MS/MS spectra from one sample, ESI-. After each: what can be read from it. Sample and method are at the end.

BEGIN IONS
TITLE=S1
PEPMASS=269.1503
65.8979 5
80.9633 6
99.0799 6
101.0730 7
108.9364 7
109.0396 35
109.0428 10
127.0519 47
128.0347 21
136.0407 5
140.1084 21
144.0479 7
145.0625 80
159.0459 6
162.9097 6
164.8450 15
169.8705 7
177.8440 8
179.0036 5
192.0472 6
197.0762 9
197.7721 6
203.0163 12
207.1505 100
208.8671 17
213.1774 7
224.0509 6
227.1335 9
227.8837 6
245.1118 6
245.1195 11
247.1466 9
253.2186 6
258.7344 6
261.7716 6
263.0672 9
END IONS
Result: Ion formula probably C13H21N2O4-. Class: Carboxylic acids and derivatives. RT 265 s. Energy setting: 15.
Peak assignments: 207.1505 C12H19N2O-; 159.0459 C10H7O2-; 145.0625 C5H9N2O3-; 140.1084 C8H14NO-; 136.0407 C7H6NO2-; 128.0347 C5H6NO3-; 127.0519 C5H7N2O2-; 109.0396 C5H5N2O-; 101.0730 C4H9N2O-

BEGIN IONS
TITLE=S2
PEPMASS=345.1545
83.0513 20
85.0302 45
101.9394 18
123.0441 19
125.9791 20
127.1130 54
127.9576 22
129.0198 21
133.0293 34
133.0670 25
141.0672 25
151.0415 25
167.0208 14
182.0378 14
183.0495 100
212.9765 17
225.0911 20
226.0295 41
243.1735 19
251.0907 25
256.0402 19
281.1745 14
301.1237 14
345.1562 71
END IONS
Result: C16H25O8-; most likely C16H26O8 as [M-H]-. No structure assigned. This scan alone may not settle the call. RT 268 s. Energy setting: 15.
Peak assignments: 345.1562 C16H25O8- precursor; 251.0907 C13H15O5-; 225.0911 C15H13O2-; 167.0208 C4H7O7-; 151.0415 C8H7O3-; 133.0670 C9H9O-; 133.0293 C8H5O2-; 129.0198 C5H5O4-; 127.1130 C8H15O-; 123.0441 C7H7O2-; 85.0302 C4H5O2-; 83.0513 C5H7O-

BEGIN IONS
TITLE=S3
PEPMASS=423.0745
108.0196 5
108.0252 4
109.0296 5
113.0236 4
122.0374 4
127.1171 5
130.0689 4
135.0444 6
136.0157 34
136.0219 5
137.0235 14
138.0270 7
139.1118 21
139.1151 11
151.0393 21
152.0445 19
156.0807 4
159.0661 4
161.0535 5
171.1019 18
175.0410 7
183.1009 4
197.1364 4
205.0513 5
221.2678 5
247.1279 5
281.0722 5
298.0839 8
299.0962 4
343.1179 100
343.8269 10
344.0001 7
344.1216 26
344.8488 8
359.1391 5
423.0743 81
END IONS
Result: C19H19O9S-; most likely C19H20O9S as [M-H]-. No structure assigned. Class: Furanoid lignans. This scan alone may not settle the call. RT 269 s. Energy setting: 15.
Peak assignments: 423.0743 C19H19O9S- precursor; 343.1179 C19H19O6-; 205.0513 C11H9O4-; 175.0410 C10H7O3-; 159.0661 C7H11O4-; 151.0393 C8H7O3-; 137.0235 C7H5O3-; 135.0444 C8H7O2-; 113.0236 C5H5O3-; 109.0296 C6H5O2-

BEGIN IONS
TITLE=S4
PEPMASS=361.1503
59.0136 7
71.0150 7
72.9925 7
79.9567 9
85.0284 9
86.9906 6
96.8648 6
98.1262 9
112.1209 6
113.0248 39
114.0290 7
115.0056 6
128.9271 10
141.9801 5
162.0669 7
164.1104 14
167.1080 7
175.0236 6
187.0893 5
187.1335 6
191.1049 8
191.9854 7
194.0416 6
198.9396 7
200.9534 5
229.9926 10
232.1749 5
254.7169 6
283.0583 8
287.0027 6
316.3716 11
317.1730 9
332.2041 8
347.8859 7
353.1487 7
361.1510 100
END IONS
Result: Ion formula probably C16H25O9-. RT 270 s. Energy setting: 15.

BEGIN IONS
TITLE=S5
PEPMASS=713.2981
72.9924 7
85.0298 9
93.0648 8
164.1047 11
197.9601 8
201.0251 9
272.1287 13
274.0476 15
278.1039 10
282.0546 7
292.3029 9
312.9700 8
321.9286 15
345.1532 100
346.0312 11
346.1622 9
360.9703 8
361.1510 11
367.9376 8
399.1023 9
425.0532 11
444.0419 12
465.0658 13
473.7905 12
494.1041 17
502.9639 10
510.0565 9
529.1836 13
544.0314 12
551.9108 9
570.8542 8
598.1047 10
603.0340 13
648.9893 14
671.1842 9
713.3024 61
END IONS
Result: Candidate ion formulas, none certain: C29H49N2O18- (68% of fragment height). RT 280 s. Energy setting: 15.

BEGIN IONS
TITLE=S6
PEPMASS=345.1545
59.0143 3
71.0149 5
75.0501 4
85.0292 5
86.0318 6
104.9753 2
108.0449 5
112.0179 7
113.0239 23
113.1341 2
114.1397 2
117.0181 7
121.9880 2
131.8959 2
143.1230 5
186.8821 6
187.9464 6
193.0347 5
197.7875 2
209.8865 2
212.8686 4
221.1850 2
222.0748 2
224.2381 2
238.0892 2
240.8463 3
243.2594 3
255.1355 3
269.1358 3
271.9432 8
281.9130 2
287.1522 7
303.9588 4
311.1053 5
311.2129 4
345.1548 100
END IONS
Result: Ion formula probably C16H25O8-. RT 282 s. Energy setting: 15.

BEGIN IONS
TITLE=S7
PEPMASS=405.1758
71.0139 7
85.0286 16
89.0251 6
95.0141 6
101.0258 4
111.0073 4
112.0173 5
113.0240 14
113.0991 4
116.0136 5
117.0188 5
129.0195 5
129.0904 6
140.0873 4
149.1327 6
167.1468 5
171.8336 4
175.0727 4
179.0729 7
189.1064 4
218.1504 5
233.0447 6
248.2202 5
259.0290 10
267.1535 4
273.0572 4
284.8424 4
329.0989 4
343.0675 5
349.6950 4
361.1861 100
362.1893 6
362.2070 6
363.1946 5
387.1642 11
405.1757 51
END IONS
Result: Ion formula probably C18H29O10-. RT 286 s. Energy setting: 15.
Possible structures for C18H30O10 [M-H]- (probability): CC1OC(OC2CCCCC2OCCCC(C(=O)O)C(=O)O)C(O)C(O)C1O, p=0.15; not listed, p=0.85
Peak assignments: 405.1757 C18H29O10- precursor; 387.1642 C18H27O9-; 361.1861 C17H29O8-; 179.0729 C10H11O3-; 149.1327 C11H17-; 129.0195 C5H5O4-; 117.0188 C4H5O4-; 113.0240 C5H5O3-; 101.0258 C4H5O3-; 95.0141 C5H3O2-; 89.0251 C3H5O3-; 85.0286 C4H5O2-; 71.0139 C3H3O2-

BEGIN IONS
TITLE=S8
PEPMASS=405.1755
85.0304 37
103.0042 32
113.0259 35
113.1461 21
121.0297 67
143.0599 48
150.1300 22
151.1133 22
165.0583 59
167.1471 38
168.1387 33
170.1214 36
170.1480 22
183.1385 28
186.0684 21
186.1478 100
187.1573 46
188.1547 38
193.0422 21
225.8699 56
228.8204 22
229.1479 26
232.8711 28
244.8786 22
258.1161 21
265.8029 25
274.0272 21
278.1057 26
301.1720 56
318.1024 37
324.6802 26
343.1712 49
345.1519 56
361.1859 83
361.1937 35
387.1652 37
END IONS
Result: Mass differences fit H2O to 387.1652, CO2 to 361.1859. RT 296 s. Energy setting: 15.

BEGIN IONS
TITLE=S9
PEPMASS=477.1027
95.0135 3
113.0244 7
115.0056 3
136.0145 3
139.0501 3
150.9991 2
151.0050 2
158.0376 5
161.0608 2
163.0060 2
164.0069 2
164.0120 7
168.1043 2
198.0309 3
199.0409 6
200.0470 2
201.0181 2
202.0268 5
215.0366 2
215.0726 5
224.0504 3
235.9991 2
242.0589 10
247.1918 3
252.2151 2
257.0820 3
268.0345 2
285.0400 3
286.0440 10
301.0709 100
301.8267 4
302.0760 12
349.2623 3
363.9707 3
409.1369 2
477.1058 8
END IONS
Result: C22H21O12-; most likely C22H22O12 as [M-H]-. No structure assigned. RT 299 s. Energy setting: 15.
Possible structures for C22H22O12 [M-H]- (probability): Hesperetin 7-O-glucuronide, COc1ccc(C2CC(=O)c3c(O)cc(OC4OC(C(=O)O)C(O)C(O)C4O)cc3O2)cc1O, p=0.10; not listed, p=0.90
Peak assignments: 477.1058 C22H21O12- precursor; 301.0709 C16H13O6-; 215.0726 C13H11O3-; 199.0409 C12H7O3-; 113.0244 C5H5O3-

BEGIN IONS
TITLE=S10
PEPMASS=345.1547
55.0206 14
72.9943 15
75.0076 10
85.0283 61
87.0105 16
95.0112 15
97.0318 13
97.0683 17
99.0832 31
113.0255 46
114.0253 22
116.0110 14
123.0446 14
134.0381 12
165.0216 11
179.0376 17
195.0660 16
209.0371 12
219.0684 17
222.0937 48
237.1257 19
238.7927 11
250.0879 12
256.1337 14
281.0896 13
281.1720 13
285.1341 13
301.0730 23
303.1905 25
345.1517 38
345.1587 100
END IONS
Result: Ion formula probably C16H25O8-. RT 300 s. Energy setting: 15.

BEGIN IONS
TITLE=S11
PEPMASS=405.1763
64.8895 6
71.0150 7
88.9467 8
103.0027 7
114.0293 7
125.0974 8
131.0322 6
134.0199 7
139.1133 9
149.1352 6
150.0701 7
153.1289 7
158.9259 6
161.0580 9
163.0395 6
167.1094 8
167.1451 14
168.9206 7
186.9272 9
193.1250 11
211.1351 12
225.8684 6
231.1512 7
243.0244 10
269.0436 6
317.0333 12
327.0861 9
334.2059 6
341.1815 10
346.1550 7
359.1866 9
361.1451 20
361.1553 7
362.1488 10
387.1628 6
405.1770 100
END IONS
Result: Ion formula probably C18H29O10-. This scan alone may not settle the call. RT 303 s. Energy setting: 15.

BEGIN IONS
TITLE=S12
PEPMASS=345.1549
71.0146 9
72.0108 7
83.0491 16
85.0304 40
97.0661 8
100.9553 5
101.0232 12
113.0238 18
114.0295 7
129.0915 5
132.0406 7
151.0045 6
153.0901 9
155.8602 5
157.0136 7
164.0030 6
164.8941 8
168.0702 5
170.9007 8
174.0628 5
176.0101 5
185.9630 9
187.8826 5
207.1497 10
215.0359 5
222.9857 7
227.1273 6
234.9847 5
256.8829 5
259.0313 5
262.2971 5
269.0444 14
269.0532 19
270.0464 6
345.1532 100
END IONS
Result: Ion formula probably C16H25O8-. RT 307 s. Energy setting: 15.

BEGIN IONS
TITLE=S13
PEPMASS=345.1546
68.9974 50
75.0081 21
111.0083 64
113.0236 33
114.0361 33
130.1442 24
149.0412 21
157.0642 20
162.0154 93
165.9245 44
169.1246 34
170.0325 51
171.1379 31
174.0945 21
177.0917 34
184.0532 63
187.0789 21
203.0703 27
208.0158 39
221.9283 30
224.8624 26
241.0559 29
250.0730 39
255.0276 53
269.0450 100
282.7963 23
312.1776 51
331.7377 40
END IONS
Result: Ion formula probably C16H25O8-. This scan alone may not settle the call. Some main peaks are unassigned, so the spectrum may be mixed. RT 316 s. Energy setting: 15.

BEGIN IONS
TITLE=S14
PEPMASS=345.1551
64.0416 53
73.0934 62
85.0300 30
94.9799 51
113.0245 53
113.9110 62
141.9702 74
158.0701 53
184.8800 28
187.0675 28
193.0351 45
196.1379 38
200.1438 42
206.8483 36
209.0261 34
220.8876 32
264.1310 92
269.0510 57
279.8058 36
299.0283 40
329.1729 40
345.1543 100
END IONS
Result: Ion formula probably C16H25O8-. This scan alone may not settle the call. Some main peaks are unassigned, so the spectrum may be mixed. RT 327 s. Energy setting: 15.

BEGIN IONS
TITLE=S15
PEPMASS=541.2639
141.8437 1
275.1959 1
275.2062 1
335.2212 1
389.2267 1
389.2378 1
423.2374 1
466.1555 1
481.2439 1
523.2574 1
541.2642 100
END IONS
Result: Ion formula probably C27H41O11-. This scan alone may not settle the call. RT 354 s. Energy setting: 15.
Peak assignments: 541.2642 C27H41O11- precursor; 523.2574 C27H39O10-; 481.2439 C25H37O9-; 423.2374 C23H35O7-; 335.2212 C20H31O4-

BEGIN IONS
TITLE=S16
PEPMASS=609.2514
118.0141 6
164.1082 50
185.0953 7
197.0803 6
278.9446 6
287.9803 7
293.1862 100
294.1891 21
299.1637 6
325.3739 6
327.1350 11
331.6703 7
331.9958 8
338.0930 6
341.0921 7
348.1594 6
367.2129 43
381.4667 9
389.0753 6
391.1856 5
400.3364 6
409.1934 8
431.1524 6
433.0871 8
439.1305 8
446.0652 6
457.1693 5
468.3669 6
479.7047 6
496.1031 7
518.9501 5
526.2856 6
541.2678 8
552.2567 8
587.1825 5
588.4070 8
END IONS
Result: Ion formula probably C28H42NaO13-. Another ion of the same compound would help confirm this. RT 357 s. Energy setting: 15.

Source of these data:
Instrument: Waters SYNAPT G2-S
